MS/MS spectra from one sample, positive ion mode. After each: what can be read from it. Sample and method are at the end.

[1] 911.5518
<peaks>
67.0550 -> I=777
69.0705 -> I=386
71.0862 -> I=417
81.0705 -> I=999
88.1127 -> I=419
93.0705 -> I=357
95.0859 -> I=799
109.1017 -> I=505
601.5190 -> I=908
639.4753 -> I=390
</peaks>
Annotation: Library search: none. No confident formula. Small ions: 109.1017 C8H13+, 95.0859 C7H11+, 93.0705 C7H9+, 88.1127 C5H14N+, 81.0705 C6H9+, 71.0862 C5H11+, 69.0705 C5H9+, 67.0550 C5H7+. Retention time: 739 s.

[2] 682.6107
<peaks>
81.0705 -> I=236 C6H9+
95.0859 -> I=338 C7H11+
105.0702 -> I=239 C8H9+
109.1015 -> I=250 C8H13+
147.1170 -> I=279 C11H15+
159.1167 -> I=417 C12H15+
161.1324 -> I=243 C12H17+
367.3358 -> I=999 C27H43+
369.3514 -> I=602 C27H45+
385.3463 -> I=481 C27H45O+
</peaks>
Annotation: Likely formula C45H76O3 ([M+NH4]+, ion C45H80NO3+). Class: Steroids and steroid derivatives. This scan alone may not settle the call. Retention time: 739 s.

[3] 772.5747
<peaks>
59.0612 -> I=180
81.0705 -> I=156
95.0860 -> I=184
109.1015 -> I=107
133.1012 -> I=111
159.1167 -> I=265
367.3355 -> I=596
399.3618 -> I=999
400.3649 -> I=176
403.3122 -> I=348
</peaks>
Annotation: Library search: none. No confident formula. Small ions: 159.1167 C12H15+, 133.1012 C10H13+, 109.1015 C8H13+, 95.0860 C7H11+, 81.0705 C6H9+, 59.0612 C2H7N2+. Retention time: 740 s.

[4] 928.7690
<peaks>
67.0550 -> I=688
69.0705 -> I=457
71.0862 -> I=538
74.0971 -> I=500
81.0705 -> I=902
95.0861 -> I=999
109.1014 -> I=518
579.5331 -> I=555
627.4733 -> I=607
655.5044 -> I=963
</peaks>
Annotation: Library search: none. No confident formula. Small ions: 109.1014 C8H13+, 95.0861 C7H11+, 81.0705 C6H9+, 74.0971 C4H12N+, 71.0862 C5H11+, 69.0705 C5H9+, 67.0550 C5H7+. Retention time: 740 s.

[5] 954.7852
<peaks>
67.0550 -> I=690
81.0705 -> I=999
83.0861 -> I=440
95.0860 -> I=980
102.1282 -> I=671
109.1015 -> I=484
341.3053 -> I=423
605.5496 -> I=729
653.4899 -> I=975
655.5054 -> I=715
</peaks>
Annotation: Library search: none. No confident formula. Small ions: 109.1015 C8H13+, 102.1282 C6H16N+, 95.0860 C7H11+, 83.0861 C6H11+, 81.0705 C6H9+, 67.0550 C5H7+. Retention time: 741 s.

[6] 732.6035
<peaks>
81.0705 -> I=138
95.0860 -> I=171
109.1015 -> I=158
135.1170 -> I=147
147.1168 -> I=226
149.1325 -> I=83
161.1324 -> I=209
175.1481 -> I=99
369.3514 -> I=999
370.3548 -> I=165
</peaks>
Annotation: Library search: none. No confident formula. Small ions: 161.1324 C12H17+, 149.1325 C11H17+, 147.1168 C11H15+, 135.1170 C10H15+, 109.1015 C8H13+, 95.0860 C7H11+, 81.0705 C6H9+. Retention time: 741 s.

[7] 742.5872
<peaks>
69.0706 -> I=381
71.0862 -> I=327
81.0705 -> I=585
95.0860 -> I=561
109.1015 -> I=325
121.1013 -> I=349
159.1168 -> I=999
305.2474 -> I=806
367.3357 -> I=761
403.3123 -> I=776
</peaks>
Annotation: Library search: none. Candidate ion formulas, none certain: C46H81NO4P+ 0.10. Small ions: 159.1168 C12H15+, 121.1013 C9H13+, 109.1015 C8H13+, 95.0860 C7H11+, 81.0705 C6H9+, 71.0862 C5H11+, 69.0706 C5H9+. Retention time: 741 s.

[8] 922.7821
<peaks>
67.0550 -> I=724 C5H7+
74.0971 -> I=621
79.0548 -> I=371 C6H7+
81.0705 -> I=999 C6H9+
83.0861 -> I=398 C6H11+
95.0860 -> I=951 C7H11+
109.1016 -> I=421 C8H13+
319.2245 -> I=823
883.7415 -> I=377
884.7363 -> I=423
</peaks>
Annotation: Tentative composition C59H104NO6+. This scan alone may not settle the call. Retention time: 741 s.

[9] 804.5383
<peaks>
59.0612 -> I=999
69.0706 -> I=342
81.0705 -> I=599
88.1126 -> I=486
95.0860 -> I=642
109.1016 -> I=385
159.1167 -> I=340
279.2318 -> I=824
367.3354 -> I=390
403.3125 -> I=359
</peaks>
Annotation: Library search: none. No confident formula. Small ions: 159.1167 C12H15+, 109.1016 C8H13+, 95.0860 C7H11+, 88.1126 C5H14N+, 81.0705 C6H9+, 69.0706 C5H9+, 59.0612 C2H7N2+. Retention time: 741 s.

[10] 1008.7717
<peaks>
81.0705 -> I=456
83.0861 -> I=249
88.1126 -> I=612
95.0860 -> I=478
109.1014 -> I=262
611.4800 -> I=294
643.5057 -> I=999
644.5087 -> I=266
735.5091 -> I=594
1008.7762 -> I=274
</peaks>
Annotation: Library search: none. No confident formula. Small ions: 109.1014 C8H13+, 95.0860 C7H11+, 88.1126 C5H14N+, 83.0861 C6H11+, 81.0705 C6H9+. Retention time: 742 s.

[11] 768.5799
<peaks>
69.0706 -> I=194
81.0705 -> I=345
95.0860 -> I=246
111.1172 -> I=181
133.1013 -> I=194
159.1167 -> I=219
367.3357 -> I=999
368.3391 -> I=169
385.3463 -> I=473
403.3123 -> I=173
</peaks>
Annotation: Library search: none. No confident formula. Small ions: 159.1167 C12H15+, 133.1013 C10H13+, 111.1172 C8H15+, 95.0860 C7H11+, 81.0705 C6H9+, 69.0706 C5H9+. Retention time: 742 s.

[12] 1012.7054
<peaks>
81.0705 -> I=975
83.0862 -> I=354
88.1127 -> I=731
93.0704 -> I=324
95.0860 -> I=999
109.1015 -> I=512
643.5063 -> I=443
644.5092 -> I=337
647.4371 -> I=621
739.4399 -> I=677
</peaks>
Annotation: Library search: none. No confident formula. Small ions: 109.1015 C8H13+, 95.0860 C7H11+, 93.0704 C7H9+, 88.1127 C5H14N+, 83.0862 C6H11+, 81.0705 C6H9+. Retention time: 742 s.

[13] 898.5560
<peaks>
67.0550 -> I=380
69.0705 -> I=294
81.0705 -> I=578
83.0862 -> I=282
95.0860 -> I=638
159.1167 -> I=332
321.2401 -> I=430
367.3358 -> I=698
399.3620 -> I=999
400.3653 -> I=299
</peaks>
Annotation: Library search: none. No confident formula. Small ions: 159.1167 C12H15+, 95.0860 C7H11+, 83.0862 C6H11+, 81.0705 C6H9+, 69.0705 C5H9+, 67.0550 C5H7+. Retention time: 742 s.

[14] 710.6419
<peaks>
59.0612 -> I=697
81.0705 -> I=424 C6H9+
95.0860 -> I=500 C7H11+
109.1017 -> I=394 C8H13+
135.1171 -> I=379 C10H15+
147.1167 -> I=553 C11H15+
161.1324 -> I=467 C12H17+
369.3515 -> I=948 C27H45+
370.3548 -> I=999
710.6489 -> I=351 precursor
</peaks>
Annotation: Tentative composition C47H84NO3+. Retention time: 742 s.

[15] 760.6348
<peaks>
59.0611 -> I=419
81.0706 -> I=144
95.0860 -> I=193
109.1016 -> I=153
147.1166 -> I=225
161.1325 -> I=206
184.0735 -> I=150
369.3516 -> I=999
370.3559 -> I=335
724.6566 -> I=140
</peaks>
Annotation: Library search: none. No confident formula. Small ions: 161.1325 C12H17+, 109.1016 C8H13+, 95.0860 C7H11+, 81.0706 C6H9+, 59.0611 C2H7N2+. Retention time: 742 s.

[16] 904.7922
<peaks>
67.0550 -> I=698 C5H7+
69.0706 -> I=518 C5H9+
71.0862 -> I=465 C5H11+
81.0705 -> I=999 C6H9+
83.0861 -> I=452 C6H11+
88.1126 -> I=937
95.0860 -> I=961 C7H11+
109.1015 -> I=560 C8H13+
591.5358 -> I=532 C38H71O4+
617.5129 -> I=584 C39H69O5+
</peaks>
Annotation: Tentative composition C56H106NO7+. This scan alone may not settle the call. Retention time: 743 s.

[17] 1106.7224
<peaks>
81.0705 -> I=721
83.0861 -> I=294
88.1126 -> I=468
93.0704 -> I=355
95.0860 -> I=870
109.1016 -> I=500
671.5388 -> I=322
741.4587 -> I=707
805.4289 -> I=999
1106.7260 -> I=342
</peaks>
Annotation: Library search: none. No confident formula. Small ions: 109.1016 C8H13+, 95.0860 C7H11+, 93.0704 C7H9+, 88.1126 C5H14N+, 83.0861 C6H11+, 81.0705 C6H9+. Retention time: 743 s.

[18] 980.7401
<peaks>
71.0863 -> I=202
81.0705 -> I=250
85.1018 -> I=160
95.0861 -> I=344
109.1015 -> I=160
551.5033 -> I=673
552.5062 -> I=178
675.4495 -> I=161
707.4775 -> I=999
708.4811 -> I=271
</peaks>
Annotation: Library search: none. No confident formula. Small ions: 109.1015 C8H13+, 95.0861 C7H11+, 85.1018 C6H13+, 81.0705 C6H9+, 71.0863 C5H11+. Retention time: 743 s.

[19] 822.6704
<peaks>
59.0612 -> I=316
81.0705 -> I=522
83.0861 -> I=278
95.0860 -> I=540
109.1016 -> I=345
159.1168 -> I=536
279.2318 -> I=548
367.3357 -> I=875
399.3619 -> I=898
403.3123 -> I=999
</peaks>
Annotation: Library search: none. No confident formula. Small ions: 159.1168 C12H15+, 109.1016 C8H13+, 95.0860 C7H11+, 83.0861 C6H11+, 81.0705 C6H9+, 59.0612 C2H7N2+. Retention time: 743 s.

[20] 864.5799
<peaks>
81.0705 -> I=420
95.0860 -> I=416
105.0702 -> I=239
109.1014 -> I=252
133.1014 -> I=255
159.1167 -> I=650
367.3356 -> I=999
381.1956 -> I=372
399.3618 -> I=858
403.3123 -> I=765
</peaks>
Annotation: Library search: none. No confident formula. Small ions: 159.1167 C12H15+, 133.1014 C10H13+, 109.1014 C8H13+, 105.0702 C8H9+, 95.0860 C7H11+, 81.0705 C6H9+. Retention time: 743 s.

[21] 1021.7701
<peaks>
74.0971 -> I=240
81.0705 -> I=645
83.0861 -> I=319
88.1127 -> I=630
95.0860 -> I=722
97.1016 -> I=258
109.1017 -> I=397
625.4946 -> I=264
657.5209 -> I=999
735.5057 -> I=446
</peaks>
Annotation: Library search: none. No confident formula. Small ions: 109.1017 C8H13+, 97.1016 C7H13+, 95.0860 C7H11+, 88.1127 C5H14N+, 83.0861 C6H11+, 81.0705 C6H9+, 74.0971 C4H12N+. Retention time: 744 s.

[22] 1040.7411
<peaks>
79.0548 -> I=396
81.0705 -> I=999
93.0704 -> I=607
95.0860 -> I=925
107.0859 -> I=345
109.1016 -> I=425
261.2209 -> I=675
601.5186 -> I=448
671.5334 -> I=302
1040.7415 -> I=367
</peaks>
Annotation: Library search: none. No confident formula. Small ions: 109.1016 C8H13+, 107.0859 C8H11+, 95.0860 C7H11+, 93.0704 C7H9+, 81.0705 C6H9+, 79.0548 C6H7+. Retention time: 744 s.

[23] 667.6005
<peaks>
69.0706 -> I=130 C5H9+
81.0705 -> I=351 C6H9+
83.0862 -> I=147 C6H11+
95.0860 -> I=292 C7H11+
109.1015 -> I=263 C8H13+
135.1169 -> I=203 C10H15+
147.1168 -> I=377 C11H15+
161.1324 -> I=300 C12H17+
369.3514 -> I=999 C27H45+
370.3542 -> I=181
</peaks>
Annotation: Likely the lipid CE 18:1;O (C45H78O3, [M+H]+). Retention time: 745 s.

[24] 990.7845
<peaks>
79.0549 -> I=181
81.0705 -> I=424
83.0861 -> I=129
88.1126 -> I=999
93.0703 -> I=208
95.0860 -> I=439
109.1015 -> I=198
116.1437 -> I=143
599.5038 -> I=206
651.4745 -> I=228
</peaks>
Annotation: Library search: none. No confident formula. Small ions: 116.1437 C7H18N+, 109.1015 C8H13+, 95.0860 C7H11+, 93.0703 C7H9+, 88.1126 C5H14N+, 83.0861 C6H11+, 81.0705 C6H9+, 79.0549 C6H7+. Retention time: 745 s.

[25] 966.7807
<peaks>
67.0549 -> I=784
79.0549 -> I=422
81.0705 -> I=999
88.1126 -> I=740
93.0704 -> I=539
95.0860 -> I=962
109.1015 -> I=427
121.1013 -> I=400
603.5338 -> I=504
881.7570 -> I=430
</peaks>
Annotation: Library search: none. No confident formula. Small ions: 121.1013 C9H13+, 109.1015 C8H13+, 95.0860 C7H11+, 93.0704 C7H9+, 88.1126 C5H14N+, 81.0705 C6H9+, 79.0549 C6H7+, 67.0549 C5H7+. Retention time: 746 s.

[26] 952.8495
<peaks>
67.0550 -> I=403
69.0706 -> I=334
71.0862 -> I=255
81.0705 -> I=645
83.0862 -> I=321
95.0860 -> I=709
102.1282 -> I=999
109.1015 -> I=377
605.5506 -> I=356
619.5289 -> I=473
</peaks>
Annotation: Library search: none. No confident formula. Small ions: 109.1015 C8H13+, 102.1282 C6H16N+, 95.0860 C7H11+, 83.0862 C6H11+, 81.0705 C6H9+, 71.0862 C5H11+, 69.0706 C5H9+, 67.0550 C5H7+. Retention time: 746 s.

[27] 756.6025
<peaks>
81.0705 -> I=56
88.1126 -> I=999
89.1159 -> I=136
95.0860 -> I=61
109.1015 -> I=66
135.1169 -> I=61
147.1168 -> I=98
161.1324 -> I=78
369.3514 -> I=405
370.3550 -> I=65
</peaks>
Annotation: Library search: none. No confident formula. Small ions: 161.1324 C12H17+, 147.1168 C11H15+, 135.1169 C10H15+, 109.1015 C8H13+, 95.0860 C7H11+, 88.1126 C5H14N+, 81.0705 C6H9+. Retention time: 746 s.

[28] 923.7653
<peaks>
67.0550 -> I=77 C5H7+
69.0706 -> I=62 C5H9+
74.0971 -> I=190
81.0705 -> I=113 C6H9+
83.0862 -> I=54 C6H11+
95.0860 -> I=104 C7H11+
109.1015 -> I=49 C8H13+
321.2397 -> I=141 C18H34NaO3+
641.5113 -> I=191 C39H70NaO5+
923.7664 -> I=999 precursor
</peaks>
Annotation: Tentative composition C57H104NaO7+. Retention time: 747 s.

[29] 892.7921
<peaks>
67.0550 -> I=435 C5H7+
69.0706 -> I=412 C5H9+
71.0862 -> I=318 C5H11+
81.0705 -> I=612 C6H9+
83.0861 -> I=348 C6H11+
95.0860 -> I=659 C7H11+
109.1015 -> I=400 C8H13+
577.5189 -> I=999 C37H69O4+
593.5139 -> I=363 C37H69O5+
619.5298 -> I=604 C39H71O5+
</peaks>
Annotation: Likely formula C55H102O7 ([M+NH4]+, ion C55H106NO7+). Class: Glycerolipids. Retention time: 747 s.

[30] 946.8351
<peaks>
67.0549 -> I=857 C5H7+
69.0706 -> I=374 C5H9+
71.0611 -> I=899
81.0705 -> I=999 C6H9+
93.0704 -> I=478 C7H9+
95.0859 -> I=852 C7H11+
109.1015 -> I=371 C8H13+
909.7512 -> I=728
910.7524 -> I=602
946.8409 -> I=554 precursor
</peaks>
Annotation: Tentative composition C59H112NO7+. Retention time: 747 s.

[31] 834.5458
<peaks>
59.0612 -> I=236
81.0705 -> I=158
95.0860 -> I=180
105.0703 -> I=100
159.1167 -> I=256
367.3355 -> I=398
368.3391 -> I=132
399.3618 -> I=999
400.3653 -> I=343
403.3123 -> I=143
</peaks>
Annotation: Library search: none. No confident formula. Small ions: 159.1167 C12H15+, 105.0703 C8H9+, 95.0860 C7H11+, 81.0705 C6H9+, 59.0612 C2H7N2+. Retention time: 748 s.

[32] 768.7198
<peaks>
60.0816 -> I=54
81.0705 -> I=82 C6H9+
85.1018 -> I=57 C6H13+
95.0860 -> I=94 C7H11+
102.1281 -> I=999
159.1168 -> I=90 C12H15+
367.3358 -> I=185 C27H43+
399.3618 -> I=209 C28H47O+
400.3651 -> I=82
403.3127 -> I=54
</peaks>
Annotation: Tentative composition C51H94NO3+. Retention time: 748 s.

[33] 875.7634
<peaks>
69.0706 -> I=268 C5H9+
81.0705 -> I=419 C6H9+
88.1126 -> I=999
95.0860 -> I=459 C7H11+
159.1168 -> I=400 C12H15+
367.3356 -> I=579 C27H43+
368.3389 -> I=284
399.3619 -> I=418 C28H47O+
400.3652 -> I=283
403.3124 -> I=268
</peaks>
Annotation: Tentative composition C55H103O7+. Another ion of the same compound would help confirm this. Retention time: 748 s.

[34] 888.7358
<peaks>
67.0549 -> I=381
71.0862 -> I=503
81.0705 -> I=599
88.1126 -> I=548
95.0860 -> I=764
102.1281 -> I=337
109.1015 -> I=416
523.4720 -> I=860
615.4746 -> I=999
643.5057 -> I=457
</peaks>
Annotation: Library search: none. No confident formula. Small ions: 109.1015 C8H13+, 102.1281 C6H16N+, 95.0860 C7H11+, 88.1126 C5H14N+, 81.0705 C6H9+, 71.0862 C5H11+, 67.0549 C5H7+. Retention time: 748 s.

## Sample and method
Species: Homo sapiens
Preparation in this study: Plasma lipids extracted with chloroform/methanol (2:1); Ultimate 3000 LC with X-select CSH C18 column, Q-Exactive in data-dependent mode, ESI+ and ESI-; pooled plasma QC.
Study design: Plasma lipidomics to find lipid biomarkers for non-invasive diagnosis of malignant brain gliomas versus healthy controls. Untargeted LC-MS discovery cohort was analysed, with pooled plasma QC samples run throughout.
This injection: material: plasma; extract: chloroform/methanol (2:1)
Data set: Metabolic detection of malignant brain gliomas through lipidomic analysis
Keywords: Malignant brain gliomas, Lipidomics
Repository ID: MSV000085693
